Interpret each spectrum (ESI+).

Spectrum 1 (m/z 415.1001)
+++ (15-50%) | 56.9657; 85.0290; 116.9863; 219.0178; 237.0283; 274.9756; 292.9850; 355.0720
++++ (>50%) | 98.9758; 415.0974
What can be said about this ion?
Small ions: 85.0290 C4H5O2+. Energy setting: 27.5.

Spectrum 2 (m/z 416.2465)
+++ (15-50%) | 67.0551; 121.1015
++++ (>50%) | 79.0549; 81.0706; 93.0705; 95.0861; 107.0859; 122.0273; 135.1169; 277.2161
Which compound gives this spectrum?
C21H38NO5S+; most likely C21H37NO5S as [M+H]+. No structure assigned. (p = 0.87). Energy setting: 27.5.
Assigned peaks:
  67.0551 C5H7+
  79.0549 C6H7+
  81.0706 C6H9+
  93.0705 C7H9+
  95.0861 C7H11+
  107.0859 C8H11+
  121.1015 C9H13+
  122.0273 C3H8NO2S+
  135.1169 C10H15+
  277.2161 C18H29O2+

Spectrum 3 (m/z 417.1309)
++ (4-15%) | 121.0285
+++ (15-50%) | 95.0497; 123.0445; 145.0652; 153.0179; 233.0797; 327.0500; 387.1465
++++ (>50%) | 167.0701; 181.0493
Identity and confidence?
Small ions: 123.0445 C7H7O2+, 95.0497 C6H7O+. Formula candidates: C20H26KO7+ (77% of fragment height). Energy setting: 27.5.

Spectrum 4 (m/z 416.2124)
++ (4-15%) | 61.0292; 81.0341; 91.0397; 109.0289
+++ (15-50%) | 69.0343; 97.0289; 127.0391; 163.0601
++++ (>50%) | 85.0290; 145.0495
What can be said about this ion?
[M+NH4]+ of C16H30O11; a weak lead is CCCCOC1OC(CO)C(OC2OC(CO)C(O)C(O)C2O)C(O)C1O or something close to it. (p = 0.52). Energy setting: 27.5.
Structure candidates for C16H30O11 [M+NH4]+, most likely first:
  0.34 CCCCOC1OC(CO)C(OC2OC(CO)C(O)C(O)C2O)C(O)C1O
  0.66 not listed
Assigned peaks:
  61.0292 C2H5O2+
  69.0343 C4H5O+
  81.0341 C5H5O+
  85.0290 C4H5O2+
  91.0397 C3H7O3+
  97.0289 C5H5O2+
  109.0289 C6H5O2+
  127.0391 C6H7O3+
  145.0495 C6H9O4+
  163.0601 C6H11O5+

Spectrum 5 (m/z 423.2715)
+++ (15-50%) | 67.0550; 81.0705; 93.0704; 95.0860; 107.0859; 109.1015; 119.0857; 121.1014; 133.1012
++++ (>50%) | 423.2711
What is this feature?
Small ions: 133.1012 C10H13+, 121.1014 C9H13+, 119.0857 C9H11+, 109.1015 C8H13+, 107.0859 C8H11+, 95.0860 C7H11+, 93.0704 C7H9+, 81.0705 C6H9+. Formula candidates: C22H38F3O4+ (86% of fragment height); C22H40NaO6+ (86% of fragment height). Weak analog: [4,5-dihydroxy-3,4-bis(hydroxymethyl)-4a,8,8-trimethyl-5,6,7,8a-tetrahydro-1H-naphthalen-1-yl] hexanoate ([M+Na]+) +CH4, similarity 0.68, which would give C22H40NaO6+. Energy setting: 27.5.

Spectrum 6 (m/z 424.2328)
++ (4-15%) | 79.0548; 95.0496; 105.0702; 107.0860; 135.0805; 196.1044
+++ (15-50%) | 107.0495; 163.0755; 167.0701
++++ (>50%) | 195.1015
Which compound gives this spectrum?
Tentative composition C22H34NO7+. (p = 0.81). Energy setting: 27.5.
Assigned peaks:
  79.0548 C6H7+
  95.0496 C6H7O+
  105.0702 C8H9+
  107.0495 C7H7O+
  107.0860 C8H11+
  135.0805 C9H11O+
  163.0755 C10H11O2+
  167.0701 C9H11O3+
  195.1015 C11H15O3+

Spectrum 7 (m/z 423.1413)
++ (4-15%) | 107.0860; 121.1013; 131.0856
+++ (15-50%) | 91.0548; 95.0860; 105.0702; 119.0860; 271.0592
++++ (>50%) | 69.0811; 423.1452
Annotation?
Small ions: 131.0856 C10H11+, 121.1013 C9H13+, 119.0860 C9H11+, 107.0860 C8H11+, 105.0702 C8H9+, 95.0860 C7H11+, 91.0548 C7H7+. Energy setting: 27.5.

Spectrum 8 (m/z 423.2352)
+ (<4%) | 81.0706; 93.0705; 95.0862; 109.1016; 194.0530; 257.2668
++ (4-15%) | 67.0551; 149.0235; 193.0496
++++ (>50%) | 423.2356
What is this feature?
Small ions: 109.1016 C8H13+, 95.0862 C7H11+, 93.0705 C7H9+, 81.0706 C6H9+. Energy setting: 27.5.

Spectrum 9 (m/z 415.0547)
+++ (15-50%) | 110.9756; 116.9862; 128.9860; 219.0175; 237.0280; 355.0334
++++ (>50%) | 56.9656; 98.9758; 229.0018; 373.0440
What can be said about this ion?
Probably not a sample metabolite as such: calcium adduct ion, CaC15H19O11+. (p = 0.82). Energy setting: 27.5.

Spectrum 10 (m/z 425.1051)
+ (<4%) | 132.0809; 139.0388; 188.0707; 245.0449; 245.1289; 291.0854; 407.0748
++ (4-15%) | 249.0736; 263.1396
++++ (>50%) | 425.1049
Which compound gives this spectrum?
Precursor loses C6H8O6 to 249.0736. Small ions: 139.0388 C7H7O3+, 132.0809 C9H10N+. Formula candidates: C15H25N2O8S2+ (87% of fragment height). Energy setting: 27.5.

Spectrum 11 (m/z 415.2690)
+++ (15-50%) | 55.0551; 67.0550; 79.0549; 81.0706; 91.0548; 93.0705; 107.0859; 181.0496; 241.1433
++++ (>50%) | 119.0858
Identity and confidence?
Tentative composition C22H39O7+. (p = 0.90). Energy setting: 27.5.
Assigned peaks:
  55.0551 C4H7+
  67.0550 C5H7+
  79.0549 C6H7+
  81.0706 C6H9+
  91.0548 C7H7+
  93.0705 C7H9+
  107.0859 C8H11+
  119.0858 C9H11+
  181.0496 C9H9O4+
  241.1433 C13H21O4+

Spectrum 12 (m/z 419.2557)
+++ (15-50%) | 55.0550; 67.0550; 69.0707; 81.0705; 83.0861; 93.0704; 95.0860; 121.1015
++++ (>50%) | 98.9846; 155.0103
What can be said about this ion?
[M+H]+ of C21H39O6P; a weak lead is CPA(18:1(9Z)/0:0), CCCCCCCCC=CCCCCCCCC(=O)OCC1COP(=O)(O)O1 or something close to it. (p = 0.50). Energy setting: 27.5.
Assigned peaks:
  55.0550 C4H7+
  67.0550 C5H7+
  69.0707 C5H9+
  81.0705 C6H9+
  83.0861 C6H11+
  93.0704 C7H9+
  95.0860 C7H11+
  98.9846 H4O4P+
  121.1015 C9H13+
  155.0103 C3H8O5P+

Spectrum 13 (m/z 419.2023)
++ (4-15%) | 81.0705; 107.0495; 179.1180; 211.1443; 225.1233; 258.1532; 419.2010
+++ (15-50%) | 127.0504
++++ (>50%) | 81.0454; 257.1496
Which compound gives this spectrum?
C18H31N2O9+; most likely C18H30N2O9 as [M+H]+. No structure assigned. (p = 0.84). Energy setting: 27.5.
Assigned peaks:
  81.0454 C4H5N2+
  81.0705 C6H9+
  107.0495 C7H7O+
  127.0504 C5H7N2O2+
  179.1180 C10H15N2O+
  211.1443 C11H19N2O2+
  225.1233 C11H17N2O3+
  257.1496 C12H21N2O4+
  419.2010 C18H31N2O9+ precursor

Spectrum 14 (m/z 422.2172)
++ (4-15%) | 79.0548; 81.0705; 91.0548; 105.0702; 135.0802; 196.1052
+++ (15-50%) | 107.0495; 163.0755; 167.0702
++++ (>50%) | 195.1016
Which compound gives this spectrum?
C22H32NO7+; most likely C22H28O7 as [M+NH4]+. No structure assigned. (p = 0.85). Energy setting: 27.5.
Structure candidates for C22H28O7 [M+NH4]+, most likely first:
  0.11 COc1cc(CC(C)Oc2c(OC)cc(C=CCO)cc2OC)cc(OC)c1O (in silico)
  0.09 C=CCc1cc(OC)c(OC(C)C(O)c2cc(OC)c(O)c(OC)c2)c(OC)c1
  0.80 not listed
Assigned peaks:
  79.0548 C6H7+
  81.0705 C6H9+
  91.0548 C7H7+
  105.0702 C8H9+
  107.0495 C7H7O+
  135.0802 C9H11O+
  163.0755 C10H11O2+
  167.0702 C9H11O3+
  195.1016 C11H15O3+

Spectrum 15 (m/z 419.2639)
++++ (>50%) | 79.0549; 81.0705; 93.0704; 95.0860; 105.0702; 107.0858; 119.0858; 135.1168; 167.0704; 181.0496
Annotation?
Tentative composition C21H39O8+. (p = 0.63). Energy setting: 27.5.
Structure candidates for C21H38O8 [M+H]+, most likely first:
  0.09 C=CC(C)(O)CCC=C(C)CCC(O)C(C)(C)OC1OC(CO)C(O)C(O)C1O
  0.05 C=CC(C)(O)CCC=C(C)CCC(OC1OC(CO)C(O)C(O)C1O)C(C)(C)O
  0.86 not listed
Assigned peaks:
  79.0549 C6H7+
  81.0705 C6H9+
  93.0704 C7H9+
  95.0860 C7H11+
  105.0702 C8H9+
  107.0858 C8H11+
  119.0858 C9H11+
  135.1168 C10H15+
  167.0704 C9H11O3+
  181.0496 C9H9O4+

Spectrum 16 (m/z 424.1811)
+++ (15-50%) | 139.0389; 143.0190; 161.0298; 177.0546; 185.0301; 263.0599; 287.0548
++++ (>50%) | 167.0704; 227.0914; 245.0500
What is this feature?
C17H30NO11+; most likely C17H26O11 as [M+NH4]+. No structure assigned. (p = 0.81). Energy setting: 27.5.
Assigned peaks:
  139.0389 C7H7O3+
  143.0190 C2H7O7+
  167.0704 C9H11O3+
  177.0546 C10H9O3+
  185.0301 C4H9O8+
  227.0914 C11H15O5+
  245.0500 C6H13O10+

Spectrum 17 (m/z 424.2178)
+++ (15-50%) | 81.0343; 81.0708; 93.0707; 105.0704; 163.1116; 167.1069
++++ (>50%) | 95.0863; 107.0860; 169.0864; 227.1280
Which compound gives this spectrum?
Tentative composition C18H34NO10+. (p = 0.87). Energy setting: 27.5.
Assigned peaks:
  81.0343 C5H5O+
  81.0708 C6H9+
  93.0707 C7H9+
  95.0863 C7H11+
  105.0704 C8H9+
  107.0860 C8H11+
  163.1116 C11H15O+
  167.1069 C10H15O2+
  169.0864 C9H13O3+
  227.1280 C12H19O4+

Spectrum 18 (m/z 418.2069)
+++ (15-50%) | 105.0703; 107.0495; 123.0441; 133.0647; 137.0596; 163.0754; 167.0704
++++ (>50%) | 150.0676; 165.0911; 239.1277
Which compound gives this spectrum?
Tentative composition C19H32NO9+. (p = 0.71). Energy setting: 27.5.
Assigned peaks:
  105.0703 C8H9+
  107.0495 C7H7O+
  123.0441 C7H7O2+
  133.0647 C9H9O+
  137.0596 C8H9O2+
  150.0676 C9H10O2+•
  163.0754 C10H11O2+
  165.0911 C10H13O2+
  167.0704 C9H11O3+
  239.1277 C13H19O4+

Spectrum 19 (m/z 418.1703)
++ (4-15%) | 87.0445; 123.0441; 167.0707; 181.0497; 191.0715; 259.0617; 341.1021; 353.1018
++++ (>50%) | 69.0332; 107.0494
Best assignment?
Tentative composition C18H28NO10+. (p = 0.51). Energy setting: 27.5.
Assigned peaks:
  69.0332 C4H5O+
  87.0445 C4H7O2+
  107.0494 C7H7O+
  123.0441 C7H7O2+
  167.0707 C9H11O3+
  181.0497 C9H9O4+

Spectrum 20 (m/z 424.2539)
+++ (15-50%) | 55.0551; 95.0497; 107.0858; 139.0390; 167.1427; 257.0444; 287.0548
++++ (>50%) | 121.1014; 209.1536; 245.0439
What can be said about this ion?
Small ions: 139.0390 C7H7O3+, 121.1014 C9H13+, 107.0858 C8H11+, 95.0497 C6H7O+. Energy setting: 27.5.

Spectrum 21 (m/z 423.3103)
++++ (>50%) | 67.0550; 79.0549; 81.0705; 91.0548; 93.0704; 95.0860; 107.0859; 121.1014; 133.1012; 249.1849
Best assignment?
Tentative composition C25H43O5+. Energy setting: 27.5.
Assigned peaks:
  67.0550 C5H7+
  79.0549 C6H7+
  81.0705 C6H9+
  91.0548 C7H7+
  93.0704 C7H9+
  95.0860 C7H11+
  107.0859 C8H11+
  121.1014 C9H13+
  133.1012 C10H13+
  249.1849 C16H25O2+

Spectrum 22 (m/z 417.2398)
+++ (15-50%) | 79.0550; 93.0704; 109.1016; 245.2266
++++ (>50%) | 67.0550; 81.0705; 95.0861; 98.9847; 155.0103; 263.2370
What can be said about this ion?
Tentative composition C21H38O6P+. (p = 0.64). Energy setting: 27.5.
Structure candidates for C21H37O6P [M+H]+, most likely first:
  0.43 CPA(18:2(9Z,12Z)/0:0), CCCCCC=CCC=CCCCCCCCC(=O)OCC1COP(=O)(O)O1
  0.57 not listed
Assigned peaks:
  67.0550 C5H7+
  79.0550 C6H7+
  81.0705 C6H9+
  93.0704 C7H9+
  95.0861 C7H11+
  98.9847 H4O4P+
  109.1016 C8H13+
  155.0103 C3H8O5P+
  245.2266 C18H29+
  263.2370 C18H31O+

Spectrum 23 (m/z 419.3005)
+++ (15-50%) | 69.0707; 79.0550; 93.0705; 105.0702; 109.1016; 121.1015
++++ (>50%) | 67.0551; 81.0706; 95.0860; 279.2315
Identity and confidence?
Small ions: 121.1015 C9H13+, 109.1016 C8H13+, 105.0702 C8H9+, 95.0860 C7H11+, 93.0705 C7H9+, 81.0706 C6H9+. Formula candidates: C22H43O7+ (64% of fragment height). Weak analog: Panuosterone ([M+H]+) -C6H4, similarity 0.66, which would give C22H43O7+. Energy setting: 27.5.

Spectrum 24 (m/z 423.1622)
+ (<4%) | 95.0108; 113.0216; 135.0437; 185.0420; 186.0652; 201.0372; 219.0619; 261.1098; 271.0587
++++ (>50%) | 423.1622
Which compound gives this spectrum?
Tentative composition C19H28NaO9+. (p = 0.88). Energy setting: 27.5.
Assigned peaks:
  95.0108 C3H4NaO2+
  113.0216 C3H6NaO3+
  135.0437 C8H7O2+
  185.0420 C6H10NaO5+
  186.0652 C10H11NaO2+•
  201.0372 C6H10NaO6+
  261.1098 C13H18NaO4+
  423.1622 C19H28NaO9+ precursor

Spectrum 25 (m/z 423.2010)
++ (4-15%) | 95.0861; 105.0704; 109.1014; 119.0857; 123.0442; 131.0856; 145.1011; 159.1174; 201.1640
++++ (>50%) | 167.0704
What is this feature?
C22H31O8+; most likely C22H30O8 as [M+H]+. No structure assigned. (p = 0.84). Energy setting: 27.5.
Structure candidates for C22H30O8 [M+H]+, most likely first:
  0.20 5,5'-Dimethoxysecoisolariciresinol, COc1cc(CC(CO)C(CO)Cc2cc(OC)c(O)c(OC)c2)cc(OC)c1O
  0.80 not listed
Assigned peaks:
  95.0861 C7H11+
  105.0704 C8H9+
  109.1014 C8H13+
  119.0857 C9H11+
  123.0442 C7H7O2+
  131.0856 C10H11+
  145.1011 C11H13+
  159.1174 C12H15+
  167.0704 C9H11O3+
  201.1640 C15H21+

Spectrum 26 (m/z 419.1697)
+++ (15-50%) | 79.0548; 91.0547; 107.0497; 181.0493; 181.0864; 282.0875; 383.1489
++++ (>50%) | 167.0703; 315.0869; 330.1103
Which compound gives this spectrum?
Likely syringaresinol, COc1cc(C2OCC3C(c4cc(OC)c(O)c(OC)c4)OCC23)cc(OC)c1O or a close isomer (C22H26O8, [M+H]+). (p = 0.74). Energy setting: 27.5.
Structure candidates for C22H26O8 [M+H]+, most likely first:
  0.46 syringaresinol, COc1cc(C2OCC3C(c4cc(OC)c(O)c(OC)c4)OCC23)cc(OC)c1O
  0.54 not listed
Assigned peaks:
  79.0548 C6H7+
  91.0547 C7H7+
  107.0497 C7H7O+
  167.0703 C9H11O3+
  181.0493 C9H9O4+
  181.0864 C10H13O3+
  315.0869 C17H15O6+
  330.1103 C18H18O6+•
  383.1489 C22H23O6+ (loss of 2 H2O)

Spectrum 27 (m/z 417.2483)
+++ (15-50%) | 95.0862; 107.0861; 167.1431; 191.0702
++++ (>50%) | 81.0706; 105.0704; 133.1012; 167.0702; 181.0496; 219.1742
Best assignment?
C21H37O8+; most likely C21H36O8 as [M+H]+. No structure assigned. (p = 0.83). Energy setting: 27.5.
Assigned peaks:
  81.0706 C6H9+
  95.0862 C7H11+
  105.0704 C8H9+
  107.0861 C8H11+
  133.1012 C10H13+
  167.0702 C9H11O3+
  167.1431 C11H19O+
  181.0496 C9H9O4+
  191.0702 C11H11O3+
  219.1742 C15H23O+

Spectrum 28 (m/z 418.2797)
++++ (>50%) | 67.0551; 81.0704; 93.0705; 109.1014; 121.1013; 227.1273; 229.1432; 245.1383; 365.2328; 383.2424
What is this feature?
Tentative composition C21H40NO7+. (p = 0.90). Energy setting: 27.5.
Assigned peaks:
  67.0551 C5H7+
  81.0704 C6H9+
  93.0705 C7H9+
  109.1014 C8H13+
  121.1013 C9H13+
  227.1273 C12H19O4+
  229.1432 C12H21O4+
  245.1383 C12H21O5+
  365.2328 C21H33O5+ (loss of 2 H2O + NH3)
  383.2424 C21H35O6+ (loss of H2O + NH3)

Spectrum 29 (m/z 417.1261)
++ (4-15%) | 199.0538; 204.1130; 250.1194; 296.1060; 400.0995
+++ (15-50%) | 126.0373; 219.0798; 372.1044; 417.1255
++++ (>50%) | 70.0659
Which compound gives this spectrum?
C16H25N4O5S2+; most likely C16H24N4O5S2 as [M+H]+. No structure assigned. (p = 0.78). Energy setting: 27.5.
Structure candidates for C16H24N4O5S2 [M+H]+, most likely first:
  0.12 NC1CSSCC(C(=O)O)NC(=O)C2CCCN2C(=O)C2CCCN2C1=O (in silico)
  0.88 not listed
Assigned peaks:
  70.0659 C4H8N+
  126.0373 C6H8NS+
  204.1130 C11H14N3O+
  250.1194 C12H16N3O3+
  296.1060 C13H18N3O3S+
  372.1044 C15H22N3O4S2+ (loss of CH3NO)
  400.0995 C16H22N3O5S2+ (loss of NH3)
  417.1255 C16H25N4O5S2+ precursor

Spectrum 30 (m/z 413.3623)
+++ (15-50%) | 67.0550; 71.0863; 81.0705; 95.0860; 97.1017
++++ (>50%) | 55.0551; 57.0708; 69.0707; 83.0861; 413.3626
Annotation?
Composition C25H49O4+; not identified further. (p = 1.00). Energy setting: 27.5.
Assigned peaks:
  55.0551 C4H7+
  57.0708 C4H9+
  67.0550 C5H7+
  69.0707 C5H9+
  71.0863 C5H11+
  81.0705 C6H9+
  83.0861 C6H11+
  95.0860 C7H11+
  97.1017 C7H13+
  413.3626 C25H49O4+ precursor

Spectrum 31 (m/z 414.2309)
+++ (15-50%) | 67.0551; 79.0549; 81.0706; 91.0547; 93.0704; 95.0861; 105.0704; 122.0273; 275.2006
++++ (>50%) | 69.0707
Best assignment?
Tentative composition C21H36NO5S+. (p = 0.84). Energy setting: 27.5.
Assigned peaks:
  67.0551 C5H7+
  69.0707 C5H9+
  79.0549 C6H7+
  81.0706 C6H9+
  91.0547 C7H7+
  93.0704 C7H9+
  95.0861 C7H11+
  105.0704 C8H9+
  122.0273 C3H8NO2S+
  275.2006 C18H27O2+

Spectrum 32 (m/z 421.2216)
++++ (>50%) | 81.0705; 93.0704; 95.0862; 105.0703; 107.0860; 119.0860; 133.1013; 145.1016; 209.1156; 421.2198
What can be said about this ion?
Formula candidates: C23H33O7+ (85% of fragment height). Top candidate: [M+H]+ of C23H32O7. If C23H33O7+: peaks explained: 145.1016 C11H13+, 133.1013 C10H13+, 119.0860 C9H11+, 107.0860 C8H11+, 105.0703 C8H9+, 95.0862 C7H11+, 93.0704 C7H9+, 81.0705 C6H9+. Energy setting: 27.5.

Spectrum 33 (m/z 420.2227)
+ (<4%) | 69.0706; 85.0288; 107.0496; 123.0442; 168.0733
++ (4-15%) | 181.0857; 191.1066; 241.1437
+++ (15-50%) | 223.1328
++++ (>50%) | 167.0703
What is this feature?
Tentative composition C19H34NO9+. (p = 0.81). Energy setting: 27.5.
Assigned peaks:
  167.0703 C9H11O3+
  181.0857 C10H13O3+
  191.1066 C12H15O2+
  223.1328 C13H19O3+
  241.1437 C13H21O4+

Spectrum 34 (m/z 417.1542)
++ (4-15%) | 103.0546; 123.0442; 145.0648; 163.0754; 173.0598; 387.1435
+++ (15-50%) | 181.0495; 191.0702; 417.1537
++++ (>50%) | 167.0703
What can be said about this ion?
[M+H-H2O]+ of C22H26O9; best candidate, uncertain: Ciwujiatone, COc1cc(C(=O)C2COC(c3cc(OC)c(O)c(OC)c3)C2CO)cc(OC)c1O. (p = 0.56). Energy setting: 27.5.
Structure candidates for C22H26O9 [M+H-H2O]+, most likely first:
  0.56 Ciwujiatone, COc1cc(C(=O)C2COC(c3cc(OC)c(O)c(OC)c3)C2CO)cc(OC)c1O
  0.03 COc1cc(C2OCC3C2COC3(O)c2cc(OC)c(O)c(OC)c2)cc(OC)c1O (in silico)
  0.41 not listed
Assigned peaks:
  103.0546 C8H7+
  123.0442 C7H7O2+
  145.0648 C10H9O+
  163.0754 C10H11O2+
  167.0703 C9H11O3+
  173.0598 C11H9O2+
  181.0495 C9H9O4+
  191.0702 C11H11O3+
  387.1435 C21H23O7+ (loss of CH2O)
  417.1537 C22H25O8+ precursor

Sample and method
Organism listed for the study: Callistemon rigidus
Acquired on: Q Exactive
Project: Reference metabolome of Callistemon rigidus, several tissues, redundant spectra removed
